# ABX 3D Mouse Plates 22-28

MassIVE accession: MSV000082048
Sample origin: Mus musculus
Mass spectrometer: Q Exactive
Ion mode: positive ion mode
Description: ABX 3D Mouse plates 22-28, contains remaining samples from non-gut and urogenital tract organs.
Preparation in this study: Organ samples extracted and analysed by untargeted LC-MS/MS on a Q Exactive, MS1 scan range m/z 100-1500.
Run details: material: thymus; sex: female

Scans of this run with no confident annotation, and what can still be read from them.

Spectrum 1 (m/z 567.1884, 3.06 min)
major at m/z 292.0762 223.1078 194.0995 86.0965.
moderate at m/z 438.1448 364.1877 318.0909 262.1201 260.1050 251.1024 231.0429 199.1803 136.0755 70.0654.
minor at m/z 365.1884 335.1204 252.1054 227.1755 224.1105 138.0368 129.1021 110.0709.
Precursor loses C5H7NO3 to 438.1448. Small ions: 136.0755 C8H10NO+, 129.1021 C6H13N2O+, 110.0709 C5H8N3+, 86.0965 C5H12N+, 70.0654 C4H8N+. Often a marker: 70.0654 (proline immonium); isomers are possible.

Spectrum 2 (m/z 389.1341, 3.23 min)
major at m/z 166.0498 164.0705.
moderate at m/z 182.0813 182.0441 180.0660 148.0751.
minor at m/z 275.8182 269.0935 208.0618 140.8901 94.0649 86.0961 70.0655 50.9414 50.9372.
Tentative formulas, best first: C19H21N2O7+ 0.77. Top candidate: [M+H]+ of C19H20N2O7. If C19H21N2O7+: fragments: 182.0813 C9H12NO3+, 182.0441 C8H8NO4+, 180.0660 C9H10NO3+, 166.0498 C8H8NO3+, 164.0705 C9H10NO2+, 148.0751 C9H10NO+, 94.0649 C6H8N+, 86.0961 C5H12N+, 70.0655 C4H8N+.

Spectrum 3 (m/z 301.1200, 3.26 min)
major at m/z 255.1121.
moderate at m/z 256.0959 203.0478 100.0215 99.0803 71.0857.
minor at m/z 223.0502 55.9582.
Small ions: 99.0803 C6H11O+, 71.0857 C5H11+.

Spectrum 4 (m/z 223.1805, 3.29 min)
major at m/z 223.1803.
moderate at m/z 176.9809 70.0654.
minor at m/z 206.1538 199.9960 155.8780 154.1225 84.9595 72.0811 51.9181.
Precursor loses NH3 to 206.1538. Small ions: 154.1225 C9H16NO+, 72.0811 C4H10N+, 70.0654 C4H8N+. Often a marker: 70.0654 (proline immonium); isomers are possible.

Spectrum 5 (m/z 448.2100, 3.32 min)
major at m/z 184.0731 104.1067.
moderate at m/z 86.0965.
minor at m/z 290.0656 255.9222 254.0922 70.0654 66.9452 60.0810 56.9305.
Tentative formulas, best first: C19H34N3O7S+ 0.17. Small ions: 104.1067 C5H14NO+, 86.0965 C5H12N+, 70.0654 C4H8N+, 60.0810 C3H10N+. Often a marker: 104.1067 (choline); isomers are possible.

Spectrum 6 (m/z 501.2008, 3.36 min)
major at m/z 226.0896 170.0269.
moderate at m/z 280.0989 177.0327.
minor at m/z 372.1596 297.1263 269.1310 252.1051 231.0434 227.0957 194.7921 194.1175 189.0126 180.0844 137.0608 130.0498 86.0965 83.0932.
Likely formula C21H32N4O8S ([M+H]+, ion C21H33N4O8S+).
Peak formulas, by exact mass: 86.0965 C5H12N+; 170.0269 C7H8NO2S+; 180.0844 C10H14NS+; 194.1175 C11H16NO2+; 226.0896 C11H16NO2S+; 252.1051 C13H18NO2S+; 269.1310 C13H21N2O2S+; 372.1596 C16H26N3O5S+

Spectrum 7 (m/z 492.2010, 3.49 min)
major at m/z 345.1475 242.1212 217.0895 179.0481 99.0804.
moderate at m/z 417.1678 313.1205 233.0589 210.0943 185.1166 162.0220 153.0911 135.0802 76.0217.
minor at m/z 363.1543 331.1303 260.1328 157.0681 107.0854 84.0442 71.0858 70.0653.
Likely formula C20H33N3O9S ([M+H]+, ion C20H34N3O9S+).
Peak formulas, by exact mass: 70.0653 C4H8N+; 71.0858 C5H11+; 76.0217 C2H6NS+; 84.0442 C4H6NO+; 99.0804 C6H11O+; 107.0854 C8H11+; 135.0802 C9H11O+; 153.0911 C9H13O2+; 157.0681 C8H13OS+; 162.0220 C5H8NO3S+; 185.1166 C10H17O3+; 210.0943 C11H16NOS+; 217.0895 C10H17O3S+; 242.1212 C12H20NO2S+; 313.1205 C14H21N2O4S+; 345.1475 C15H25N2O5S+; 363.1543 C18H23N2O6+; 417.1678 C18H29N2O7S+ (C2H5NO2 lost)
Ranked candidates for C20H33N3O9S [M+H]+: CCCCCC(=O)CC(SCC(NC(=O)CCC(N)C(=O)O)C(=O)NCC(=O)O)C(=O)OC (in silico) 0.15; not listed 0.85

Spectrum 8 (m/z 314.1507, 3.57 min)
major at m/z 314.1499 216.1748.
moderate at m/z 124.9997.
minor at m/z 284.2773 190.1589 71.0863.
Best ion formula, uncertain: C20H21NNaO+. This ion alone may not settle the call. Much of the strong signal is not assigned to this ion.

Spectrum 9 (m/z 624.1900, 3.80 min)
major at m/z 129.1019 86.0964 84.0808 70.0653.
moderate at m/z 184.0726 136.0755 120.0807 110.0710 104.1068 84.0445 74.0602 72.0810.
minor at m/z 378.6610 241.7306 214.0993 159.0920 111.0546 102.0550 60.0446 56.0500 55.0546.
Small ions: 159.0920 C10H11N2+, 136.0755 C8H10NO+, 129.1019 C6H13N2O+, 120.0807 C8H10N+, 111.0546 C5H7N2O+, 110.0710 C5H8N3+, 104.1068 C5H14NO+, 102.0550 C4H8NO2+, 86.0964 C5H12N+, 84.0808 C5H10N+, 84.0445 C4H6NO+, 74.0602 C3H8NO+, 72.0810 C4H10N+, 70.0653 C4H8N+, 60.0446 C2H6NO+, 56.0500 C3H6N+. Often a marker: 136.0755 (tyrosine immonium), 120.0807 (phenylalanine immonium), 104.1068 (choline); isomers are possible.

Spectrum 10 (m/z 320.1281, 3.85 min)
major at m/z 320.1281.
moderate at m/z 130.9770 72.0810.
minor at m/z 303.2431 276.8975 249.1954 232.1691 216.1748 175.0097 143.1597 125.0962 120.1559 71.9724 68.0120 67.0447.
Small ions: 125.0962 C8H13O+, 72.0810 C4H10N+.

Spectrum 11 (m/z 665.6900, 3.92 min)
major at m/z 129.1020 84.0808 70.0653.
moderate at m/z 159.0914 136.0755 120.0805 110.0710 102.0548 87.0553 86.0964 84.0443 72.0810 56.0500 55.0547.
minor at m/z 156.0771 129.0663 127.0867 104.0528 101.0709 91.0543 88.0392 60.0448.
Tentative formulas, best first: C43H89N2O2+ 0.34. Small ions: 159.0914 C10H11N2+, 136.0755 C8H10NO+, 129.1020 C6H13N2O+, 120.0805 C8H10N+, 110.0710 C5H8N3+, 102.0548 C4H8NO2+, 87.0553 C3H7N2O+, 86.0964 C5H12N+, 84.0808 C5H10N+, 84.0443 C4H6NO+, 72.0810 C4H10N+, 70.0653 C4H8N+, 56.0500 C3H6N+, 55.0547 C4H7+. Often a marker: 136.0755 (tyrosine immonium), 120.0805 (phenylalanine immonium), 110.0710 (histidine immonium); isomers are possible.

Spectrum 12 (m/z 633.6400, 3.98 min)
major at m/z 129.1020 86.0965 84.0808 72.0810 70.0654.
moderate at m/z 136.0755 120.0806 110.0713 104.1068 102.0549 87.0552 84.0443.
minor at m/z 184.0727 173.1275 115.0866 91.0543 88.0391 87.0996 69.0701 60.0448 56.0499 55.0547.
Tentative formulas, best first: C40H81N4O+ 0.17. Small ions: 136.0755 C8H10NO+, 129.1020 C6H13N2O+, 120.0806 C8H10N+, 115.0866 C5H11N2O+, 110.0713 C5H8N3+, 104.1068 C5H14NO+, 102.0549 C4H8NO2+, 88.0391 C3H6NO2+, 87.0552 C3H7N2O+, 86.0965 C5H12N+, 84.0808 C5H10N+, 84.0443 C4H6NO+, 72.0810 C4H10N+, 70.0654 C4H8N+, 69.0701 C5H9+, 60.0448 C2H6NO+, 56.0499 C3H6N+, 55.0547 C4H7+. Often a marker: 136.0755 (tyrosine immonium), 120.0806 (phenylalanine immonium), 110.0713 (histidine immonium); isomers are possible.

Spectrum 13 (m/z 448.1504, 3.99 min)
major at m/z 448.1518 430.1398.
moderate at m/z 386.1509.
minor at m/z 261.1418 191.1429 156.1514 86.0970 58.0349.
Best ion formula, uncertain: C19H27N3NaO6S+. This ion alone may not settle the call.
Peak formulas, by exact mass: 86.0970 C5H12N+; 191.1429 C13H19O+; 386.1509 C18H25N3NaO3S+ (CH2O3 lost); 430.1398 C19H25N3NaO5S+ (H2O lost); 448.1518 precursor

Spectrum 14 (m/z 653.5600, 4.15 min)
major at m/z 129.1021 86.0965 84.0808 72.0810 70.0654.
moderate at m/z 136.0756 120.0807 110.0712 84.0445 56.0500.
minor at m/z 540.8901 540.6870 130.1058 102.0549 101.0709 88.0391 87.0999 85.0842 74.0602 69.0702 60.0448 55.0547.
Tentative formulas, best first: C42H73N2O3+ 0.35. Small ions: 136.0756 C8H10NO+, 129.1021 C6H13N2O+, 120.0807 C8H10N+, 110.0712 C5H8N3+, 102.0549 C4H8NO2+, 101.0709 C4H9N2O+, 88.0391 C3H6NO2+, 86.0965 C5H12N+, 84.0808 C5H10N+, 84.0445 C4H6NO+, 74.0602 C3H8NO+, 72.0810 C4H10N+, 70.0654 C4H8N+, 69.0702 C5H9+, 60.0448 C2H6NO+, 56.0500 C3H6N+, 55.0547 C4H7+. Often a marker: 136.0756 (tyrosine immonium), 120.0807 (phenylalanine immonium), 110.0712 (histidine immonium); isomers are possible.

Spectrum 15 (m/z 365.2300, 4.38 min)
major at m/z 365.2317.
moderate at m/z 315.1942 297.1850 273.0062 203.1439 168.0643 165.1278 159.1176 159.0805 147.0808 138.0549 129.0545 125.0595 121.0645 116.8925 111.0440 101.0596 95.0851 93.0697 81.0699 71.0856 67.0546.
Best ion formula, uncertain: C21H33O5+. This scan alone may not settle the call.
Peak formulas, by exact mass: 67.0546 C5H7+; 71.0856 C5H11+; 81.0699 C6H9+; 93.0697 C7H9+; 95.0851 C7H11+; 101.0596 C5H9O2+; 111.0440 C6H7O2+; 121.0645 C8H9O+; 125.0595 C7H9O2+; 129.0545 C6H9O3+; 147.0808 C10H11O+; 159.0805 C11H11O+; 159.1176 C12H15+; 165.1278 C11H17O+; 203.1439 C14H19O+; 297.1850 C20H25O2+ (CH8O3 lost); 315.1942 C20H27O3+ (CH6O2 lost); 365.2317 precursor
